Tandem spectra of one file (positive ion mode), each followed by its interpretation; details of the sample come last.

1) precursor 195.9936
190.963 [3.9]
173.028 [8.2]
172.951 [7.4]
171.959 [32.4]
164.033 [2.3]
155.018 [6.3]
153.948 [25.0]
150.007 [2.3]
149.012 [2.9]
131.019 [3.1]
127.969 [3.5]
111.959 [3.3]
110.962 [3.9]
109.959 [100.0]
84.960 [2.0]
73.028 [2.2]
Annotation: Reads as iron adduct ion (FeC6H8N2O2+). This scan alone may not settle the call. Retention 0.2 min.

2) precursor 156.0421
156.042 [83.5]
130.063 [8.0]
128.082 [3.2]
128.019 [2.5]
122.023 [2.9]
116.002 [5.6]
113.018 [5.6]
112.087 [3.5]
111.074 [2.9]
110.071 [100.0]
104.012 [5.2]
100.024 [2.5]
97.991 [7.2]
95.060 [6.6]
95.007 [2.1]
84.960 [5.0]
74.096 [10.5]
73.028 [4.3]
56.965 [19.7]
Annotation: Best ion formula, uncertain: C5H11KNO2+. Another ion of the same compound would help confirm this. Some main peaks are unassigned, so the spectrum may be mixed. Retention 0.2 min.

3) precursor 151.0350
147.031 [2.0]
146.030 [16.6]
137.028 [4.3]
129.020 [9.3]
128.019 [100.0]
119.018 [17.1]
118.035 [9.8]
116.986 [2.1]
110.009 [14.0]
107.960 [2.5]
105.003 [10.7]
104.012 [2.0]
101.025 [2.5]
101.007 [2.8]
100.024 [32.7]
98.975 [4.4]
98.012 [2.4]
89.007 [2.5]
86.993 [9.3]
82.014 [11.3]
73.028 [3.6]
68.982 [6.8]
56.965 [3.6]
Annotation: Reads as magnesium adduct ion (MgC5H7N2O2+). Retention 0.3 min.

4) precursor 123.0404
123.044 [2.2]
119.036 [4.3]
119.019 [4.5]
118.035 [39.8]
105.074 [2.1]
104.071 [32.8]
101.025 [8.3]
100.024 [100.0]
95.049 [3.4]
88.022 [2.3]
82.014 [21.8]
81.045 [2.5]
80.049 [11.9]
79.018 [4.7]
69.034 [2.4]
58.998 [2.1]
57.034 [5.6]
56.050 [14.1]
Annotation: Reads as magnesium adduct ion (MgC4H7N2O+). This scan alone may not settle the call. Retention 0.3 min.

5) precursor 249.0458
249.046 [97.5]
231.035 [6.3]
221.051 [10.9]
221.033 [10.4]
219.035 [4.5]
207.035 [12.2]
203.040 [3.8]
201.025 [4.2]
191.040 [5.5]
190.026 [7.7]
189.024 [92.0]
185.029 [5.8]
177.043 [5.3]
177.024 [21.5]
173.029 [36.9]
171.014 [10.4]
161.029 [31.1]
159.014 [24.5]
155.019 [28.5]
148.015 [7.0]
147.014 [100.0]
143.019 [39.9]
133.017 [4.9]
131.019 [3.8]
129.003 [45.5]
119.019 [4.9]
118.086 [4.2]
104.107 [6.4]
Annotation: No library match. No confident formula. Losses from the precursor: CO to 221.051, C2H2O to 207.035, C2H4O2 to 189.024. Retention 0.3 min.

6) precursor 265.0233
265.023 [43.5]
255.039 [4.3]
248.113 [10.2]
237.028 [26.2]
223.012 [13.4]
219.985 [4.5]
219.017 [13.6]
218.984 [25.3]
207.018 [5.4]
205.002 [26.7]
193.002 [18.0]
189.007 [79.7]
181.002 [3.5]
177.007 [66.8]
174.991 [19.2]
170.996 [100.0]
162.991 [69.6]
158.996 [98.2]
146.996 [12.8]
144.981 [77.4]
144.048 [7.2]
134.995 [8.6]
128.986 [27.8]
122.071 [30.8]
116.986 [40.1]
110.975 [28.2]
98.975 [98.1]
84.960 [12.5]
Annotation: Reads as calcium adduct ion (CaC7H13O8+). Retention 0.3 min.

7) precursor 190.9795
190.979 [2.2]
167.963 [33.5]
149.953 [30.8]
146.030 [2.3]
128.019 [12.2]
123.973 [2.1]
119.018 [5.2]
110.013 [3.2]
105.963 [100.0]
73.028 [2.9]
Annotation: Reads as inorganic or metal-containing ion. Retention 0.3 min.

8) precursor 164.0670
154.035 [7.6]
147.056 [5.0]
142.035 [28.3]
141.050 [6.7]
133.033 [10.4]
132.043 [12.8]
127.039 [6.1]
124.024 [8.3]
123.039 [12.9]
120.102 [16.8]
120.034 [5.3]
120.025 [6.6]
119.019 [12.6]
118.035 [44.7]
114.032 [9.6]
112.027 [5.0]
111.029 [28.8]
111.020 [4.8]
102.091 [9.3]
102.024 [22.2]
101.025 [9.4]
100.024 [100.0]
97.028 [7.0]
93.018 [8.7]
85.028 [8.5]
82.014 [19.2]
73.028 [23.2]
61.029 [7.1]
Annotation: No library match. No confident formula. By mass alone: 97.028 C5H5O2+, 85.028 C4H5O2+, 73.028 C3H5O2+, 61.029 C2H5O2+. Retention 0.3 min.

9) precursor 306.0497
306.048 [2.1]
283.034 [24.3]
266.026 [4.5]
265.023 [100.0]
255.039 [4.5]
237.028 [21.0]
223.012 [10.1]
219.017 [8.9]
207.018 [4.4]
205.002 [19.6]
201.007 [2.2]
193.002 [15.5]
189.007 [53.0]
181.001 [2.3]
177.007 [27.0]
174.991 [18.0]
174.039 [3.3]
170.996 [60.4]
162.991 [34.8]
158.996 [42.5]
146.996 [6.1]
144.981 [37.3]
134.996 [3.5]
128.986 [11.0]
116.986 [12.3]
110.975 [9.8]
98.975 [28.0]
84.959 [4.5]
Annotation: Reads as metal adduct ion. Retention 0.3 min.

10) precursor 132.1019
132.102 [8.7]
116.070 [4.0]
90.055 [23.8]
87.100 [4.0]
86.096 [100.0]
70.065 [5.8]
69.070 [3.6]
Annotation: Tentatively Leucine, CC(C)CC(N)C(=O)O or a related isomer (C6H13NO2, [M+H]+). Retention 0.3 min.
Fragment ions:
  70.065: C4H8N+
  86.096: C5H12N+
  90.055: C3H8NO2+
  116.070: C5H10NO2+
  132.102: C6H14NO2+ (precursor)
Ranked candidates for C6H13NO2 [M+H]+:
  Leucine, CC(C)CC(N)C(=O)O, p=55%
  Isoleucine, CCC(C)C(N)C(=O)O, p=6%
  not listed, p=39%

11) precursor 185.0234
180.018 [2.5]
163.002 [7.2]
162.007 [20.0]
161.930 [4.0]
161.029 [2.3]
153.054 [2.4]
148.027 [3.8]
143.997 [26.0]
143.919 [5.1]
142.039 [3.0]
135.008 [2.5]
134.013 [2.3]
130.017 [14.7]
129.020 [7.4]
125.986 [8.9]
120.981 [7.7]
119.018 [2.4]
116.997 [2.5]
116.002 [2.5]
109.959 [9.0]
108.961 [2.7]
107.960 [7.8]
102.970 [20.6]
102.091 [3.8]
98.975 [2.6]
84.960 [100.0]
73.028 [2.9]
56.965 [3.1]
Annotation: Reads as calcium adduct ion (CaC5H9N2O3+). Retention 0.3 min.

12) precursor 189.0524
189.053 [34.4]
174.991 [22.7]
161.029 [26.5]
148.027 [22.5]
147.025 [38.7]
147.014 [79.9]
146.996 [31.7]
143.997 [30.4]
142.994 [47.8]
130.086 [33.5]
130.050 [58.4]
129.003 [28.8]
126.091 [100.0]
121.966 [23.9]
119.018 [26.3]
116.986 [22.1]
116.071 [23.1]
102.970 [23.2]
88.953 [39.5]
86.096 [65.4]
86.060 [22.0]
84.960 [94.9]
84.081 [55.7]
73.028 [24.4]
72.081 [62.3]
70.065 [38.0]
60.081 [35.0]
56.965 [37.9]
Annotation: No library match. No confident formula. By mass alone: 130.050 C5H8NO3+, 86.060 C4H8NO+, 84.081 C5H10N+, 73.028 C3H5O2+, 72.081 C4H10N+, 70.065 C4H8N+, 60.081 C3H10N+. Possible markers: 84.081 (lysine or pipecolate immonium), 70.065 (proline immonium). Retention 0.3 min.

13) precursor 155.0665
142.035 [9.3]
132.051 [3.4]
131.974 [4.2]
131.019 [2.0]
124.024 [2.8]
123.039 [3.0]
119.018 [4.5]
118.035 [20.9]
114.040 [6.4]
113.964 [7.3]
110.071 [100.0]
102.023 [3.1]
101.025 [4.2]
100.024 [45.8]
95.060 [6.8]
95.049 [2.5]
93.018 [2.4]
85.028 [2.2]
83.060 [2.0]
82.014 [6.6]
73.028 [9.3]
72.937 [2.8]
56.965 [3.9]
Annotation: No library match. No confident formula. By mass alone: 73.028 C3H5O2+. Retention 0.3 min.

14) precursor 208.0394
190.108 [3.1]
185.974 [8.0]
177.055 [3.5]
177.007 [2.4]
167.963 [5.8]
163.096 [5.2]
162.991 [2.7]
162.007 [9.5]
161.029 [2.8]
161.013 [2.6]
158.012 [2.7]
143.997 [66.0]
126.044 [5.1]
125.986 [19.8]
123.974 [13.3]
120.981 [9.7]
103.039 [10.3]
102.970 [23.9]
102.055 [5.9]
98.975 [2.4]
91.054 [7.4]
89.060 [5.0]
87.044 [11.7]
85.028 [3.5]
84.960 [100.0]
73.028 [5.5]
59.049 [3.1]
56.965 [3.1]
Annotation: Reads as inorganic or metal-containing ion. Retention 0.3 min.

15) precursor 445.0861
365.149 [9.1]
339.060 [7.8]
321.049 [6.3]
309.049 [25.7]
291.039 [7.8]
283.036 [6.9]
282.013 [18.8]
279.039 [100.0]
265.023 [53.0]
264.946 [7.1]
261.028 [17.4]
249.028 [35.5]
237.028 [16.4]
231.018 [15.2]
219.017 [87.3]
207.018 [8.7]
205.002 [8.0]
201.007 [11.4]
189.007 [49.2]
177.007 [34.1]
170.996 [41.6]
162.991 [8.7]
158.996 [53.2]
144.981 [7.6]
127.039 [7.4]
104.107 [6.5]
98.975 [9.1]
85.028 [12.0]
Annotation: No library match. No confident formula. Losses from the precursor: C6H12O6 to 265.023. By mass alone: 127.039 C6H7O3+, 104.107 C5H14NO+, 85.028 C4H5O2+. Retention 0.3 min.

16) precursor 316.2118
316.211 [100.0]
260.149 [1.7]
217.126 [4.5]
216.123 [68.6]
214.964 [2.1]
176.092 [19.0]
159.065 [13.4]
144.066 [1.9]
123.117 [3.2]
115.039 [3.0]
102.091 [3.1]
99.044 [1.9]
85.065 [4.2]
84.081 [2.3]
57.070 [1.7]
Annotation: [M+H]+ of C16H29NO5; best candidate, uncertain: COC(=O)CCC(=O)OCCN1C(C)(C)CC(O)CC1(C)C. Retention 0.3 min.
Fragment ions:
  85.065: C5H9O+
  102.091: C5H12NO+
  115.039: C5H7O3+
  123.117: C9H15+
  159.065: C7H11O4+
  176.092: C7H14NO4+
  216.123: C10H18NO4+
  316.211: C16H30NO5+ (precursor)
Ranked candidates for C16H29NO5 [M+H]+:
  COC(=O)CCC(=O)OCCN1C(C)(C)CC(O)CC1(C)C, p=66%
  C=C(CC(=O)OC)OOCCN1C(C)(C)CC(O)CC1(C)C, p=6%
  COC(=O)CCC(=O)OCCN1C(C)(C)CCC(O)C1(C)C, p=3%
  not listed, p=25%

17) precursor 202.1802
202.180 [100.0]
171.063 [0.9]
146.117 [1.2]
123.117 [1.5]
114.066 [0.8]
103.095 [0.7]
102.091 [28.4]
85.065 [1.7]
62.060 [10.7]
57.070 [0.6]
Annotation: [M+H]+ of C11H23NO2, probably 4-Hydroxy-1-(2-hydroxyethyl)-2,2,6,6-tetramethylpiperidine, CC1(C)CC(O)CC(C)(C)N1CCO. Likely class: Piperidines. Retention 0.3 min.
Fragment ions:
  62.060: C2H8NO+
  85.065: C5H9O+
  102.091: C5H12NO+
  123.117: C9H15+
  146.117: C7H16NO2+
  202.180: C11H24NO2+ (precursor)
Ranked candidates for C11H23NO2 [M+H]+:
  4-Hydroxy-1-(2-hydroxyethyl)-2,2,6,6-tetramethylpiperidine, CC1(C)CC(O)CC(C)(C)N1CCO, p=78%
  1-(2-hydroxyethyl)-2,2,5,6-tetramethylpiperidin-4-ol, CC1C(O)CC(C)(C)N(CCO)C1C, p=4%
  1-(2-hydroxyethyl)-2,2,5,5-tetramethylpiperidin-4-ol, CC1(C)CN(CCO)C(C)(C)CC1O, p=4%
  not listed, p=14%

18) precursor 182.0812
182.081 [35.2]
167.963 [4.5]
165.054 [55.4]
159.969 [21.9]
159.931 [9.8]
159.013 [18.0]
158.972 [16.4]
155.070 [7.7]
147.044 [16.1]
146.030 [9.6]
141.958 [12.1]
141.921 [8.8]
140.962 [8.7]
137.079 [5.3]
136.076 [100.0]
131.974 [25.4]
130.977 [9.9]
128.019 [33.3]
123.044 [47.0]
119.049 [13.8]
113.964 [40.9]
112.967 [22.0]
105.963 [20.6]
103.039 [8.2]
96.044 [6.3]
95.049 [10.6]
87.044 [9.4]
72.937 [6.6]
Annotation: [M+H]+ of C9H11NO3, probably Tyrosine, NC(Cc1ccc(O)cc1)C(=O)O. Retention 0.3 min.
Fragment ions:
  87.044: C4H7O2+
  95.049: C6H7O+
  96.044: C5H6NO+
  103.039: C4H7O3+
  119.049: C8H7O+
  123.044: C7H7O2+
  136.076: C8H10NO+ tyrosine immonium
  147.044: C9H7O2+
  155.070: C8H11O3+
  165.054: C9H9O3+
  182.081: C9H12NO3+ (precursor)
Ranked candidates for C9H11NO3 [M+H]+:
  Tyrosine, NC(Cc1ccc(O)cc1)C(=O)O, p=75%
  not listed, p=25%

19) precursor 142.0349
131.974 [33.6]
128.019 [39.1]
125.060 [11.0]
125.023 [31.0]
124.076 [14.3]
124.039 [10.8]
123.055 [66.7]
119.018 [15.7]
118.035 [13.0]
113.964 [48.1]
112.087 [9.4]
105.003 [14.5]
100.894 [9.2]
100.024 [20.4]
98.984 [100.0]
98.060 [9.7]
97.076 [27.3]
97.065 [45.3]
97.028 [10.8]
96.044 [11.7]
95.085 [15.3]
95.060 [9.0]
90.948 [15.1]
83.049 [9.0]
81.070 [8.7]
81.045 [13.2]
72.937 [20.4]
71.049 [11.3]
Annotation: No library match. No confident formula. Losses from the precursor: C2H2O to 100.024. Retention 0.3 min.

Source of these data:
Source given for the study: built environment
Acquired on: Q Exactive
Material: linoleum surface swab
Extract: 50% ethanol
Method: C18 positive ESI Q Exactive Plus
Surface location: floor_Lab
Setting: research building
Title: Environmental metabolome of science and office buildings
